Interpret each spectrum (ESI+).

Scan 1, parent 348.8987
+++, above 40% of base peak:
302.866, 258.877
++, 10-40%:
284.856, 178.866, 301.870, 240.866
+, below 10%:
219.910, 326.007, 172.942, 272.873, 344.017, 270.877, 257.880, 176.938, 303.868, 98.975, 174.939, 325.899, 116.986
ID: Reads as inorganic or metal-containing ion. (p = 0.80). tR 19 s.

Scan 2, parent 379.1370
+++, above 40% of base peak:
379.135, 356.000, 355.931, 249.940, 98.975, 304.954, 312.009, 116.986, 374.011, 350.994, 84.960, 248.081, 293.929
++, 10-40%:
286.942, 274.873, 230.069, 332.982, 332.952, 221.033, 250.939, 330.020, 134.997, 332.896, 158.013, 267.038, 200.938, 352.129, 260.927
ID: No confident match or formula. tR 19 s.

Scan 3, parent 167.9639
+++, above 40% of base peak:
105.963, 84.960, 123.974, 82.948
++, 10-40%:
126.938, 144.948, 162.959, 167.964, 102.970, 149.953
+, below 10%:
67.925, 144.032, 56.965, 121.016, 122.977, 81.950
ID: Reads as inorganic or metal-containing ion. (p = 0.65). tR 19 s.

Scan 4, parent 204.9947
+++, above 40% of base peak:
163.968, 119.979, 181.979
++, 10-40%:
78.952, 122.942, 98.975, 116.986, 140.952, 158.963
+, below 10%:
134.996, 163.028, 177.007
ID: Reads as inorganic or metal-containing ion. (p = 0.80). tR 19 s.

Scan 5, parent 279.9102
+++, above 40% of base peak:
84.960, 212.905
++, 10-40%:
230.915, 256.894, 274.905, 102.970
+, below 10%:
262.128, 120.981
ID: Reads as inorganic or metal-containing ion. (p = 0.80). tR 19 s.

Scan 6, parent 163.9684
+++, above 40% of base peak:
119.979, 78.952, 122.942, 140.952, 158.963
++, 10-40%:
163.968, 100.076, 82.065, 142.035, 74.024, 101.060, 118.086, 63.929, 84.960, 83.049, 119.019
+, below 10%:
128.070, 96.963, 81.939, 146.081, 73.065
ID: Reads as inorganic or metal-containing ion. (p = 0.80). tR 20 s.

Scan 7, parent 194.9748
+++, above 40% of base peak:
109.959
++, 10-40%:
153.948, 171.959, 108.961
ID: Reads as inorganic or metal-containing ion. (p = 0.80). tR 21 s.

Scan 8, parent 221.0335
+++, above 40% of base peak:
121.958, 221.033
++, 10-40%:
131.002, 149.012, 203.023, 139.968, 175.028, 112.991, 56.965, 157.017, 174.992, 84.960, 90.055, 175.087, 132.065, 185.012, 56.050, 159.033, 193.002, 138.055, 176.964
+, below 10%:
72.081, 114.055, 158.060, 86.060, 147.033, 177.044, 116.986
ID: Neutral losses: H2O to 203.023, CH2O2 to 175.028, C2H6O to 174.992, CH2O2 + H2O to 157.017. Low-mass fragments fit 138.055 C7H8NO2+, 132.065 C5H10NO3+, 114.055 C5H8NO2+, 90.055 C3H8NO2+, 86.060 C4H8NO+, 72.081 C4H10N+, 56.050 C3H6N+. tR 21 s.

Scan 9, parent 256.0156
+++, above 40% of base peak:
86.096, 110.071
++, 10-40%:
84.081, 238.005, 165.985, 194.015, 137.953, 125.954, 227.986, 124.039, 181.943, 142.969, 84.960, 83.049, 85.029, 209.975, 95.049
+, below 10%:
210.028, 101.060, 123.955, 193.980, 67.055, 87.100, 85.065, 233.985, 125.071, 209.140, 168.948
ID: Neutral losses: H2O to 238.005, C2H4 to 227.986, C2H6O to 209.975. tR 21 s.

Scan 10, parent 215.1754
+++, above 40% of base peak:
116.071 [C5H10NO2+ loss of C6H13N], 215.175 [C11H23N2O2+ (precursor)], 72.081 [C4H10N+ loss of C7H13NO2]
++, 10-40%:
174.991, 128.107 [C7H14NO+ loss of C4H9NO], 193.002, 70.065 [C4H8N+ loss of C7H15NO2], 86.096 [C5H12N+ loss of C6H11NO2], 84.081 [C5H10N+ loss of C6H13NO2], 197.165 [C11H21N2O+ loss of H2O]
+, below 10%:
156.138 [C9H18NO+ loss of C2H5NO], 84.960, 126.091 [C7H12NO+ loss of C4H11NO], 56.965, 138.128 [C9H16N+ loss of C2H7NO2], 114.091 [C6H12NO+ loss of C5H11NO]
ID: Likely formula C11H22N2O2 ([M+H]+, ion C11H23N2O2+). (p = 0.90). tR 23 s.

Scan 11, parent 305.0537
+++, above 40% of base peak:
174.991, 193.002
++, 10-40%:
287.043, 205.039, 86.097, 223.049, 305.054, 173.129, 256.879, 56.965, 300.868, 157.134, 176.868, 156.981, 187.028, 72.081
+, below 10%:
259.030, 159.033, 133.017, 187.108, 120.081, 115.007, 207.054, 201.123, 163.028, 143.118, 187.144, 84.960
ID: Neutral losses: H2O to 287.043. Low-mass fragments fit 120.081 C8H10N+, 86.097 C5H12N+, 72.081 C4H10N+. Often a marker: 86.097 (leucine or isoleucine immonium); isomers are possible. tR 26 s.

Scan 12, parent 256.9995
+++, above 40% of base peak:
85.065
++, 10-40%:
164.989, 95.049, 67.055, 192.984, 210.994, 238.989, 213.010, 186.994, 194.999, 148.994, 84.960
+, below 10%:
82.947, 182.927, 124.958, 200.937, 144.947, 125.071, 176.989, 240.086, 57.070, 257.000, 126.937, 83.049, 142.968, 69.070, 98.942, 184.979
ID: Neutral losses: H2O to 238.989, CO2 to 213.010, CH2O2 to 210.994, CH2O2 + H2O to 192.984. tR 27 s.

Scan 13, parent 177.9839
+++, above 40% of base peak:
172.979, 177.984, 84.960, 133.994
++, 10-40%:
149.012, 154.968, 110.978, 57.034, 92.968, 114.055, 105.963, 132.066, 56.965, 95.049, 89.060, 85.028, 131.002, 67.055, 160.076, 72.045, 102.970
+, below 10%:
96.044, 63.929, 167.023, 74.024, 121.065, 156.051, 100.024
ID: Neutral losses: CO2 to 133.994. tR 28 s.

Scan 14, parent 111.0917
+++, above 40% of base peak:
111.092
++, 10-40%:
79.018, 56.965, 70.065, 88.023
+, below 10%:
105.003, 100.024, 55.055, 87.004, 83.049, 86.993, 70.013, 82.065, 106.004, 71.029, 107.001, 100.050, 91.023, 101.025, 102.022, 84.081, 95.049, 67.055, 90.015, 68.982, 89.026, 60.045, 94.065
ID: Tentative composition C6H11N2+. tR 28 s.

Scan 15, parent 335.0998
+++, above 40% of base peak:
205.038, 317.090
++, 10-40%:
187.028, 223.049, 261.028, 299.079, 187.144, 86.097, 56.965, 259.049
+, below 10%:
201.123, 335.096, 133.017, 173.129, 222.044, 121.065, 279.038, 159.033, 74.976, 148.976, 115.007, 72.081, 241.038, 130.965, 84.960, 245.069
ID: Reads as metal adduct ion. (p = 0.55). tR 29 s.

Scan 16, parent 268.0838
+++, above 40% of base peak:
162.058 [C6H12NO2S+ loss of C3H6O4], 110.071, 120.081 [C8H10N+ loss of CH8O6S], 84.081 [C5H10N+ loss of C4H8O6S], 116.053 [C5H10NS+ loss of C4H8O6], 250.074 [C9H16NO5S+ loss of H2O], 121.065 [C8H9O+ loss of CH9NO5S]
++, 10-40%:
204.069 [C8H14NO3S+ loss of CH2O2 + H2O], 72.081 [C4H10N+ loss of C5H8O6S], 222.113, 232.064 [C9H14NO4S+ loss of 2 H2O], 197.128, 198.976, 74.024 [C2H4NO2+ loss of C7H14O4S], 114.091 [C6H12NO+ loss of C3H6O5S], 193.017 [C6H9O5S+ loss of C3H9NO], 152.056, 186.058 [C8H12NO2S+ loss of CH6O4], 86.096 [C5H12N+ loss of C4H6O6S], 130.086 [C6H12NO2+ loss of C3H6O4S], 211.028, 121.084, 183.113, 99.026 [C5H7S+ loss of C4H11NO6], 74.097 [C4H12N+ loss of C5H6O6S], 152.070 [C8H10NO2+ loss of CH8O4S], 223.155, 251.151
ID: Tentative composition C9H18NO6S+. This ion alone may not settle the call. (p = 0.54). tR 29 s.

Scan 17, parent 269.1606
+++, above 40% of base peak:
110.071 [C5H8N3+ loss of C7H13NO3]
++, 10-40%:
269.158 [C12H21N4O3+ (precursor)], 103.039 [C4H7O3+ loss of C8H14N4], 121.065 [C8H9O+ loss of C4H12N4O2]
+, below 10%:
223.156 [C11H19N4O+ loss of CH2O2], 89.060, 84.081 [C5H10N+ loss of C7H11N3O3], 251.151 [C12H19N4O2+ loss of H2O], 127.087 [C6H11N2O+ loss of C6H10N2O2], 70.065 [C4H8N+ loss of C8H13N3O3], 156.077 [C6H10N3O2+ loss of C6H11NO], 153.041 [C5H5N4O2+ loss of C7H16O], 152.071 [C8H10NO2+ loss of C4H11N3O], 120.081 [C8H10N+ loss of C4H11N3O3], 133.086, 197.128 [C10H17N2O2+ loss of C2H4N2O], 72.081 [C4H10N+ loss of C8H11N3O3], 200.974, 116.053, 162.058, 86.096 [C5H12N+ loss of C7H9N3O3], 155.081 [C7H11N2O2+ loss of C5H10N2O], 252.123, 87.044 [C4H7O2+ loss of C8H14N4O], 138.066 [C6H8N3O+ loss of C6H13NO2], 121.085 [C5H13O3+ loss of C7H8N4], 178.134 [C10H16N3+ loss of C2H5NO3]
ID: Tentatively Histidinyl-Isoleucine, CCC(C)C(NC(=O)C(N)Cc1c[nH]cn1)C(=O)O or a related isomer (C12H20N4O3, [M+H]+). (p = 0.65). tR 30 s.
Chance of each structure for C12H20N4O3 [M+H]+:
- Histidinyl-Isoleucine, CCC(C)C(NC(=O)C(N)Cc1c[nH]cn1)C(=O)O 20%
- Histidinyl-Leucine, CC(C)CC(NC(=O)C(N)Cc1c[nH]cn1)C(=O)O 9%
- not listed 71%

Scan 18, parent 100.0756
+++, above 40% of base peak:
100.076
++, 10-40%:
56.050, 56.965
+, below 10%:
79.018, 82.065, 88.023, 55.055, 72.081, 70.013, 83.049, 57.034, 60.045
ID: Ion formula C5H10NO+; adduct and structure open. A better scan would help confirm this. tR 32 s.

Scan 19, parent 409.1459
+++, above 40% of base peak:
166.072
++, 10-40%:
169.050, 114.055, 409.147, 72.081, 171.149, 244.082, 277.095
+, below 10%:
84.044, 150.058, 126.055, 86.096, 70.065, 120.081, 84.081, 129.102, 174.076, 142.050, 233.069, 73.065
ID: Low-mass fragments fit 171.149 C9H19N2O+, 166.072 C6H8N5O+, 126.055 C6H8NO2+, 120.081 C8H10N+, 114.055 C5H8NO2+, 86.096 C5H12N+, 84.081 C5H10N+, 84.044 C4H6NO+, 72.081 C4H10N+, 70.065 C4H8N+. Candidate ion formulas, none certain: C16H21N6O7+ (score 0.38, explains 93%). tR 36 s.

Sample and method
Species: Homo sapiens
Instrument: Q Exactive
Study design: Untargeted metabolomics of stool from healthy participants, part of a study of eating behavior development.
Material: stool
Extract: ethanol-water (9:1)
Clinical group: healthy
Method: C18 RP-UHPLC, Q Exactive, positive mode
Study: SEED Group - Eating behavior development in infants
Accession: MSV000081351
